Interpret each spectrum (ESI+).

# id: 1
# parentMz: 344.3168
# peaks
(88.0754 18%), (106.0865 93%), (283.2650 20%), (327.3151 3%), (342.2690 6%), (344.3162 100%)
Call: Ion formula C20H42NO3+; adduct and structure open. A better scan would help confirm this. Estimated probability 0.98. tR 389 s.
Ranked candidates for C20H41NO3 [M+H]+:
  18% N,N-bis(2-hydroxyethyl)hexadecanamide, CCCCCCCCCCCCCCCC(=O)N(CCO)CCO
  82% other
Assigned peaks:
  m/z 88.0754 C4H10NO+
  m/z 106.0865 C4H12NO2+
  m/z 344.3162 precursor

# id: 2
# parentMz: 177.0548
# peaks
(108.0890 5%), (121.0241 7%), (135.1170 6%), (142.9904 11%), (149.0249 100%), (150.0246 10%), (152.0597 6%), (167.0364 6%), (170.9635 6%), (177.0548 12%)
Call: Ion formula C10H9O3+; adduct and structure open. A better scan would help confirm this. Some main peaks are unassigned, so the spectrum may be mixed. tR 268 s.

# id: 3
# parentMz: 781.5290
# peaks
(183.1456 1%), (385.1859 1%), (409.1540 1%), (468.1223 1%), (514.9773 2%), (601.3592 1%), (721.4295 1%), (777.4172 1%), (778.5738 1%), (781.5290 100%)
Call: Ion formula probably C38H78NaO14+. This ion alone may not settle the call. tR 382 s.

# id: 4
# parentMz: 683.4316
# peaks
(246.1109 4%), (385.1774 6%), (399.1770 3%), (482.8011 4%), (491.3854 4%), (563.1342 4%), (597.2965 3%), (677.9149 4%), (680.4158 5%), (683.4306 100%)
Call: Ion formula probably C35H64NaO11+. This ion alone may not settle the call. tR 371 s.

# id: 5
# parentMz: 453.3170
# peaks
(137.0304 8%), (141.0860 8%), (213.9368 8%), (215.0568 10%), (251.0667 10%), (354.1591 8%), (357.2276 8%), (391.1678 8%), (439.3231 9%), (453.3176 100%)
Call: Ion formula probably C24H46NaO6+. A better scan would help confirm this. tR 365 s.

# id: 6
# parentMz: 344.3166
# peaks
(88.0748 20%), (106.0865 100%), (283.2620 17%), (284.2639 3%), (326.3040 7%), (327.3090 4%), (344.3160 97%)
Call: [M+H]+ of C20H41NO3; probably N,N-bis(2-hydroxyethyl)hexadecanamide, CCCCCCCCCCCCCCCC(=O)N(CCO)CCO or a near isomer. Estimated probability 0.78. tR 387 s.
Ranked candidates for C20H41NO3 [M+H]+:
  78% N,N-bis(2-hydroxyethyl)hexadecanamide, CCCCCCCCCCCCCCCC(=O)N(CCO)CCO
  22% other
Assigned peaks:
  m/z 88.0748 C4H10NO+
  m/z 106.0865 C4H12NO2+
  m/z 283.2620 C18H35O2+ (loss of C2H7NO)
  m/z 326.3040 C20H40NO2+ (loss of H2O)
  m/z 344.3160 precursor

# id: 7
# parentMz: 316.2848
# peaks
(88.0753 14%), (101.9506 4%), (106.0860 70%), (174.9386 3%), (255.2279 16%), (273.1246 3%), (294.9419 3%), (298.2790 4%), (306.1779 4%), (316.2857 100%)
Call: Tentatively N,N-bis(2-hydroxyethyl)tetradecanamide, CCCCCCCCCCCCCC(=O)N(CCO)CCO or a related isomer (C18H37NO3, [M+H]+). A better scan would help confirm this. Estimated probability 0.62. tR 346 s.
Ranked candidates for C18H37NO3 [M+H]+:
  62% N,N-bis(2-hydroxyethyl)tetradecanamide, CCCCCCCCCCCCCC(=O)N(CCO)CCO
  38% other
Assigned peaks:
  m/z 88.0753 C4H10NO+
  m/z 106.0860 C4H12NO2+
  m/z 316.2857 precursor

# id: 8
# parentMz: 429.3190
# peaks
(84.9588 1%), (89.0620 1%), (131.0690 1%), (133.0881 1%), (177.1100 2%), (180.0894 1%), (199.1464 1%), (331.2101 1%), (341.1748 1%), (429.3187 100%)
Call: Ion formula probably C22H46NaO6+. A better scan would help confirm this. tR 388 s.

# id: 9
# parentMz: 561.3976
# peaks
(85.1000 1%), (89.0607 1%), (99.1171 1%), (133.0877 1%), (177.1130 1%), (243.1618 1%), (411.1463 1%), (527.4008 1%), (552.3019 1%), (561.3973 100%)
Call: Ion formula probably C28H58NaO9+. A better scan would help confirm this. tR 386 s.

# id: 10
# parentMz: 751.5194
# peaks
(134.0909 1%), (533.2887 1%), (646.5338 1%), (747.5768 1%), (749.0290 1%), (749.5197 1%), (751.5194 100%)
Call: Ion formula probably C43H77O6P2+. A better scan would help confirm this. tR 389 s.

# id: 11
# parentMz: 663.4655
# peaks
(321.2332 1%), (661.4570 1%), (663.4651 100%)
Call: Ion formula C33H68NaO11+; adduct and structure open. This ion alone may not settle the call. tR 390 s.

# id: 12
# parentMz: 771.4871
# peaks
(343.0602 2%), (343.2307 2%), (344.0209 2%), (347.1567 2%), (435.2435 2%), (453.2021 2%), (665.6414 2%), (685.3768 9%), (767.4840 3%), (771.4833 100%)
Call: Ion formula probably C41H71O13+. A better scan would help confirm this. tR 371 s.

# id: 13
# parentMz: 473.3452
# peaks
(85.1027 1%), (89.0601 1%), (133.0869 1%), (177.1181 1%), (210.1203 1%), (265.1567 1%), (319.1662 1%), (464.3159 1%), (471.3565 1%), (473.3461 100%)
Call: Ion C24H50NaO7+, likely [M+Na]+ of C24H50O7; structure open. tR 387 s.

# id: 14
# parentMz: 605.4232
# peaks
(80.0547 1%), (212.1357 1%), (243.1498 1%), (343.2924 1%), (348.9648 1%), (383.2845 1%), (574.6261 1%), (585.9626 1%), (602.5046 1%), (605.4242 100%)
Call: Ion formula probably C30H62NaO10+. A better scan would help confirm this. tR 384 s.

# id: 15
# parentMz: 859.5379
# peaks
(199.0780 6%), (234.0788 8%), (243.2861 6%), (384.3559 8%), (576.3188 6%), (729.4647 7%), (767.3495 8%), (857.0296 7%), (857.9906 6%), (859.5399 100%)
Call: Ion formula probably C43H80NaO15+. A better scan would help confirm this. tR 373 s.

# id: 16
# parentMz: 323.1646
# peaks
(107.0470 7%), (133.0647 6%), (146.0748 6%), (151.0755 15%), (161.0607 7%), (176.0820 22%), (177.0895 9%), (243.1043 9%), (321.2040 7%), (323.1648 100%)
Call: Ion formula probably C21H23O3+. A better scan would help confirm this. tR 305 s.

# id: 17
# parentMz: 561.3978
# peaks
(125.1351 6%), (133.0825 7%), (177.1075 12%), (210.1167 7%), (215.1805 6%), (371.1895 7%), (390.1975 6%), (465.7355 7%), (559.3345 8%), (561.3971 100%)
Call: Ion formula probably C28H58NaO9+. A better scan would help confirm this. tR 379 s.

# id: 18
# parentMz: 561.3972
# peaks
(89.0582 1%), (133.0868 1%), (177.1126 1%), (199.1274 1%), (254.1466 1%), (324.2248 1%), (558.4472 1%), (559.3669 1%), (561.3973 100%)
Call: Ion formula probably C28H58NaO9+. A better scan would help confirm this. tR 385 s.

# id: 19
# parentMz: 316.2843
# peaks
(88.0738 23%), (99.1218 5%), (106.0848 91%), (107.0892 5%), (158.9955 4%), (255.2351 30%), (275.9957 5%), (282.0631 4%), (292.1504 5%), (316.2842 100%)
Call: Ion formula C18H38NO3+; adduct and structure open. A better scan would help confirm this. tR 347 s.

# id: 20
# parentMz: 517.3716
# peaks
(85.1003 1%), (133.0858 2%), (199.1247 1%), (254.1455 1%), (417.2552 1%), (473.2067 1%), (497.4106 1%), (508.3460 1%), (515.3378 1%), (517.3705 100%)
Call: Tentatively Dodecylheptaglycol, CCCCCCCCCCCCOCCOCCOCCOCCOCCOCCOCCO or a related isomer (C26H54O8, [M+Na]+). tR 386 s.

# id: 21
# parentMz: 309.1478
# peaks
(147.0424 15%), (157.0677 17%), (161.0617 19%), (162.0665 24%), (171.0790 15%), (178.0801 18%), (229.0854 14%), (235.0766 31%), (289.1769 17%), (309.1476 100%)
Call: Ion formula C20H21O3+; adduct and structure open. A better scan would help confirm this. tR 276 s.

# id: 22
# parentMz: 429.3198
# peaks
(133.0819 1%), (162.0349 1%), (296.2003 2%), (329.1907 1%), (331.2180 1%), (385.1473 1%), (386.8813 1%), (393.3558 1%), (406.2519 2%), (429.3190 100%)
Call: Ion formula probably C22H46NaO6+. A better scan would help confirm this. tR 389 s.

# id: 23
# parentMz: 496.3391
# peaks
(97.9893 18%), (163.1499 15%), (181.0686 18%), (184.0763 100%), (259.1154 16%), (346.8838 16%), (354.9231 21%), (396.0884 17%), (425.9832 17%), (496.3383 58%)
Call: Ion formula probably C24H51NO7P+. tR 366 s.

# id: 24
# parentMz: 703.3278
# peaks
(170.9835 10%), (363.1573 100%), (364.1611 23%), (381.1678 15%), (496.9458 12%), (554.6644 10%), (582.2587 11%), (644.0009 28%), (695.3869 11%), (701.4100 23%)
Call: Ranked ion formulas (unconfirmed): C39H45F2N4O6+ (58% of fragment height). The first would be C39H44F2N4O6 as [M+H]+. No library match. tR 307 s.

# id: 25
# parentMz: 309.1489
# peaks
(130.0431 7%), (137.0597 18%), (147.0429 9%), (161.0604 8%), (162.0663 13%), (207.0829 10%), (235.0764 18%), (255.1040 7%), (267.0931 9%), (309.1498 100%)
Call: Ion formula C20H21O3+; adduct and structure open. A better scan would help confirm this. tR 277 s.

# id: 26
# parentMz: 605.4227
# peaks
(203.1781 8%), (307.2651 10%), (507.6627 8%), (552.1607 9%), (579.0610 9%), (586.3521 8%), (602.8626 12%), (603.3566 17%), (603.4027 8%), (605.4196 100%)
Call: Ion formula probably C30H62NaO10+. A better scan would help confirm this. tR 378 s.

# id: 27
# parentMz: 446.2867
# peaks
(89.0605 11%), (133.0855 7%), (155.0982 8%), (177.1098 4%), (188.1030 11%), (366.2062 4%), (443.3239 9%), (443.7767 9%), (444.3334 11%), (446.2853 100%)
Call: Low-mass fragments fit 133.0855 C6H13O3+. No confident formula. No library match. tR 381 s.

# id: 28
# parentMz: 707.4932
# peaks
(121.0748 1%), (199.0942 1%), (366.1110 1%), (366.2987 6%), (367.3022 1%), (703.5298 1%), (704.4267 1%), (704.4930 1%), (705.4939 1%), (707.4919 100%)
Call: Ion formula probably C46H69NaO2P+. A better scan would help confirm this. tR 389 s.

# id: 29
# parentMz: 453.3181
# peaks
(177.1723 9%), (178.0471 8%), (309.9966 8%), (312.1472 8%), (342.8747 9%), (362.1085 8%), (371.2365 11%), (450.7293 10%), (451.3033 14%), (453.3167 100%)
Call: Ion formula probably C24H46NaO6+. A better scan would help confirm this. tR 365 s.

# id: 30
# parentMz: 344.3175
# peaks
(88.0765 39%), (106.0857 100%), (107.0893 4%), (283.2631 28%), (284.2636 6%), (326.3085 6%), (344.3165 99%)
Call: Ion formula C20H42NO3+; adduct and structure open. A better scan would help confirm this. Estimated probability 0.95. tR 386 s.
Ranked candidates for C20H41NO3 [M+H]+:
  18% N,N-bis(2-hydroxyethyl)hexadecanamide, CCCCCCCCCCCCCCCC(=O)N(CCO)CCO
  82% other
Assigned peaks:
  m/z 88.0765 C4H10NO+
  m/z 106.0857 C4H12NO2+
  m/z 283.2631 C18H35O2+ (loss of C2H7NO)
  m/z 344.3165 precursor

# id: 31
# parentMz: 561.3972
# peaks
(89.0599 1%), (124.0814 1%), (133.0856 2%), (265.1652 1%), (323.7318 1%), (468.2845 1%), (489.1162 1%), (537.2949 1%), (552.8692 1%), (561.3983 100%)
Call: Ion C28H58NaO9+, likely [M+Na]+ of C28H58O9; structure open. tR 387 s.

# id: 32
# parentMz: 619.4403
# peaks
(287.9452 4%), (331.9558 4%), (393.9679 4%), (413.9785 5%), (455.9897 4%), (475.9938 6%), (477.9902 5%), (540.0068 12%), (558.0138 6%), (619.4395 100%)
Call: Ion formula probably C31H64NaO10+. This ion alone may not settle the call. tR 388 s.

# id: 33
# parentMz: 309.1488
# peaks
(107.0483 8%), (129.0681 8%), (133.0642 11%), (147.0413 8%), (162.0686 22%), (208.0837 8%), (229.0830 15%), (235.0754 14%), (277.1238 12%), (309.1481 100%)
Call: Ion formula C20H21O3+; adduct and structure open. A better scan would help confirm this. tR 278 s.

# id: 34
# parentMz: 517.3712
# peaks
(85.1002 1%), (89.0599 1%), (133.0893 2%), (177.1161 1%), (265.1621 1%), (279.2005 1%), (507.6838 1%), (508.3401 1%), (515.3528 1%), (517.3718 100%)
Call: Ion formula probably C26H54NaO8+. tR 387 s.
